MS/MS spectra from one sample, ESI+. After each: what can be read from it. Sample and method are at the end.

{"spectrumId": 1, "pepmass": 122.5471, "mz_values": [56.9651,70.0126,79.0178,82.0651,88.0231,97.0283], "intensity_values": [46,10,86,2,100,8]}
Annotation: Unassigned. tR 310 s.

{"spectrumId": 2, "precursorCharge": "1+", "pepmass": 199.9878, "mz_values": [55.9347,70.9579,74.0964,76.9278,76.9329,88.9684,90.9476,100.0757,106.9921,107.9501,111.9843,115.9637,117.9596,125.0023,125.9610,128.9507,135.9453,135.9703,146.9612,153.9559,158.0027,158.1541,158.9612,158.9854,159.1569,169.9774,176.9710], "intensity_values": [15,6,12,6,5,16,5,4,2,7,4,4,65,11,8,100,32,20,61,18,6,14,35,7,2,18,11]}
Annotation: Likely inorganic or metal-containing ion. Confidence 0.80. tR 296 s.

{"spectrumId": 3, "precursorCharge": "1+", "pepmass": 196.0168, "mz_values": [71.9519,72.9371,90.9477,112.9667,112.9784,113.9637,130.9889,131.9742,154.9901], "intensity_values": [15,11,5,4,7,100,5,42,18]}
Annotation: Likely inorganic or metal-containing ion. Confidence 0.80. tR 311 s.

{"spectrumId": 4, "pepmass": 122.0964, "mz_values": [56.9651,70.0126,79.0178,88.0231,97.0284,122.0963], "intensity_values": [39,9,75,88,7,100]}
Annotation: Tentative composition C8H12N+. This spectrum alone may not be enough to confirm it. Some main peaks are unassigned, so the spectrum may be mixed. tR 287 s.

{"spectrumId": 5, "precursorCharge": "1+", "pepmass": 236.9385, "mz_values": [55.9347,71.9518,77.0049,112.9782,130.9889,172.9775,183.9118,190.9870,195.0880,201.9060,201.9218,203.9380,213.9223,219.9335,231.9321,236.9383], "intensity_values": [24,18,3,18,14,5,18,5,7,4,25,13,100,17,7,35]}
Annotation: Likely inorganic or metal-containing ion. Confidence 0.80. tR 307 s.

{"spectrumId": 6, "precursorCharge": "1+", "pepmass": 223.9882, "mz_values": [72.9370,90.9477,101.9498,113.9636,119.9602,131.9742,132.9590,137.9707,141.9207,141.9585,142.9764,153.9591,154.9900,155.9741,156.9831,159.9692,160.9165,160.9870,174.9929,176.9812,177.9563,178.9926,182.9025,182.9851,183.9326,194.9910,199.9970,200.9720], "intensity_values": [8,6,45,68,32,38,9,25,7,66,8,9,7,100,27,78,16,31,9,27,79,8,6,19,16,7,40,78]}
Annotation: Likely inorganic or metal-containing ion. Confidence 0.80. tR 306 s.

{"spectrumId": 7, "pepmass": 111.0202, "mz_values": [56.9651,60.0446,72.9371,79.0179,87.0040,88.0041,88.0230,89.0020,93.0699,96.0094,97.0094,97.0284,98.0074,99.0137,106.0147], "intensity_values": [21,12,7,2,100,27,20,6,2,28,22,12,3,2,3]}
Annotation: No annotation. tR 300 s.

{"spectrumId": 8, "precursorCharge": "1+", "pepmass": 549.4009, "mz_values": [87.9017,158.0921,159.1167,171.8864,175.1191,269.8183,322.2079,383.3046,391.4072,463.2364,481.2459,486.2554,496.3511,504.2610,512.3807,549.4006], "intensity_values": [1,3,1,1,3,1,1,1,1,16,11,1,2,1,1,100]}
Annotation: Ion formula C30H53N4O5+; adduct and structure open. tR 293 s.

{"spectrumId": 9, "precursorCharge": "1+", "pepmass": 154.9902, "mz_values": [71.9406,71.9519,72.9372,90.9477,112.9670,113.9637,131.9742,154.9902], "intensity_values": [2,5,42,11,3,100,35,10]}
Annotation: Likely inorganic or metal-containing ion. Confidence 0.80. tR 302 s.

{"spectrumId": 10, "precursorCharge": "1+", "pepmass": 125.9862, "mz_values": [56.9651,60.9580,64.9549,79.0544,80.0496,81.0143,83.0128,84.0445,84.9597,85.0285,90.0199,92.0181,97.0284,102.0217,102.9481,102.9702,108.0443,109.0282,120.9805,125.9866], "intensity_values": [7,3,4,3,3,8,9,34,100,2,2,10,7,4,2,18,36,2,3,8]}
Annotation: Reads as calcium adduct ion (CaC3H4NO2+). Confidence 0.65. tR 313 s.

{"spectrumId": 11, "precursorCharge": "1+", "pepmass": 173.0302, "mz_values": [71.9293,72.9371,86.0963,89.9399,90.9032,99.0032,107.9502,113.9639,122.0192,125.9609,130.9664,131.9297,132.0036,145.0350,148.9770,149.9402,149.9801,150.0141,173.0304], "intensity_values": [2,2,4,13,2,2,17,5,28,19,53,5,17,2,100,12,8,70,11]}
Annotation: Likely inorganic or metal-containing ion. Confidence 0.80. tR 311 s.

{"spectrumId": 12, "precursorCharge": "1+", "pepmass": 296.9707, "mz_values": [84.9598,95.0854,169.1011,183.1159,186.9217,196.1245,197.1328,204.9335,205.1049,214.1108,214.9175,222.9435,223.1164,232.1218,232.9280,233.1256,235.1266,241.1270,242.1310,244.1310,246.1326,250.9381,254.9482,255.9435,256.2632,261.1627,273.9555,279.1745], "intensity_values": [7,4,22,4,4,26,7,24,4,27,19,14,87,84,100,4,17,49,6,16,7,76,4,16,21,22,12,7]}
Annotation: Likely inorganic or metal-containing ion. A better scan would help confirm this. Confidence 0.78. tR 313 s.

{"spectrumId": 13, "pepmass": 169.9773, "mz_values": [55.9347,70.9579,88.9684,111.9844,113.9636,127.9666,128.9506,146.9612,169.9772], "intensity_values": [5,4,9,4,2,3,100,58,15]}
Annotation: Likely inorganic or metal-containing ion. Confidence 0.80. tR 306 s.

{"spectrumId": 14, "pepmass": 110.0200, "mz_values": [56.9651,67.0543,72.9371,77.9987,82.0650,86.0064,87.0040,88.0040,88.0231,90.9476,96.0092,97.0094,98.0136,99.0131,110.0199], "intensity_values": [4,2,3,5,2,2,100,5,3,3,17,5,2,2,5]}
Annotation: Reads as magnesium adduct ion (MgC2H4N3O+). A better scan would help confirm this. Confidence 0.90. tR 306 s.

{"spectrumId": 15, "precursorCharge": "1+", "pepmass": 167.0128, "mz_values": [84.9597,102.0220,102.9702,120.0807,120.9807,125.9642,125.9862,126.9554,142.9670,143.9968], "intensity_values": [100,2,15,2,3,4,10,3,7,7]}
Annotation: Likely inorganic or metal-containing ion. Confidence 0.80. tR 313 s.

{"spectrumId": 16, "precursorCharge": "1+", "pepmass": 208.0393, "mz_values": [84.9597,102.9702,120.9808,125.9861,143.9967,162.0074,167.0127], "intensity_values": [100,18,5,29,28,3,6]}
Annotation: Reads as calcium adduct ion (CaC7H10N3O2+). Confidence 0.80. tR 296 s.

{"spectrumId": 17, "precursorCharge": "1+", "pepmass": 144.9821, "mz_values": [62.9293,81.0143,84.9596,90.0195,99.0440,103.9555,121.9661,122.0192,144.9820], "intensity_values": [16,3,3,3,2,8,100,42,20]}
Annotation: Likely inorganic or metal-containing ion. Confidence 0.80. tR 300 s.

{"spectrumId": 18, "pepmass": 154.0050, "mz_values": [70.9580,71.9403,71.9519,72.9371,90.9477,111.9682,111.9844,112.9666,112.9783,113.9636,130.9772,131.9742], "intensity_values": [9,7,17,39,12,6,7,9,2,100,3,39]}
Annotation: Likely inorganic or metal-containing ion. Confidence 0.80. tR 300 s.

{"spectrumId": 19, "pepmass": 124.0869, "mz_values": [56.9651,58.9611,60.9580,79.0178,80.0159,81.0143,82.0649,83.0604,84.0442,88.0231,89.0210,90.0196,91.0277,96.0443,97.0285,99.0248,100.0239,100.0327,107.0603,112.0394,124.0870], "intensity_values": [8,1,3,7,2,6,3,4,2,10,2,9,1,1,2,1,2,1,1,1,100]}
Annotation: Mass differences fit NH3 to 107.0603. tR 302 s.

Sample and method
Species named by the depositors: Mammalia
Mass spectrometer: Q Exactive
Study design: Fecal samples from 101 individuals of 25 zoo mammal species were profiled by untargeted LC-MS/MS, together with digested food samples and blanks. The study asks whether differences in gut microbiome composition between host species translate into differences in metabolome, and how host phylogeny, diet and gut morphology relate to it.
Method: LC-MS/MS, Q Exactive, DDA
Extract: 50% methanol
Material: in vitro digested food
Data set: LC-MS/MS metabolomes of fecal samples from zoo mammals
